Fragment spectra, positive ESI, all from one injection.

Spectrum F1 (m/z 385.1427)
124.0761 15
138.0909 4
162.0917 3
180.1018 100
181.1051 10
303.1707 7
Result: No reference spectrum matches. Ranked ion formulas (unconfirmed): C17H25N2O6S+ 0.46. Fragments with one fitting formula: 124.0761 C7H10NO+. tR 4.1 min.

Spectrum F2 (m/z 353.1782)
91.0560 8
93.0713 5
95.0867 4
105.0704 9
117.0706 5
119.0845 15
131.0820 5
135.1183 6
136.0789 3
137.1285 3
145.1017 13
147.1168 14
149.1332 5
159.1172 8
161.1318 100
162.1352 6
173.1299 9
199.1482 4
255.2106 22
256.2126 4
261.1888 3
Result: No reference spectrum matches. Formula: undetermined. Fragments with one fitting formula: 159.1172 C12H15+, 147.1168 C11H15+, 145.1017 C11H13+, 117.0706 C9H9+, 105.0704 C8H9+. tR 4.1 min.

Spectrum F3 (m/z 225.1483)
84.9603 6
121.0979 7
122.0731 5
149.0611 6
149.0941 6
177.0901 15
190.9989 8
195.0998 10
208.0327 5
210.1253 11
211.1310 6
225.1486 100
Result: The ion is C13H21O3+. This scan alone may not settle the call. tR 5.5 min.

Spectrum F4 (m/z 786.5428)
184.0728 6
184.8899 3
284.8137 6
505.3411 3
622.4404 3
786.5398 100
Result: Tentative composition C46H77NO7P+. tR 9.8 min.

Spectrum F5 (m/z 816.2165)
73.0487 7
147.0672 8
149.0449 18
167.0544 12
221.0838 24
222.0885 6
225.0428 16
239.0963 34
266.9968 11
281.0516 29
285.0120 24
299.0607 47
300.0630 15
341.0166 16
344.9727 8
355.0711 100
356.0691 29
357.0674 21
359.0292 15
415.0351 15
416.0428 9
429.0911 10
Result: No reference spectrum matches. Formula: undetermined. Fragments with one fitting formula: 149.0449 C5H9O5+, 147.0672 C7H7N4+. tR 10.6 min.

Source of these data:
Sample origin: Acinonyx jubatus
Instrument: maXis
Sample: health: healthy; time: Day 4; material: feces; method: C18 positive ESI maXis; treatment: diet change to new meat diet
Project: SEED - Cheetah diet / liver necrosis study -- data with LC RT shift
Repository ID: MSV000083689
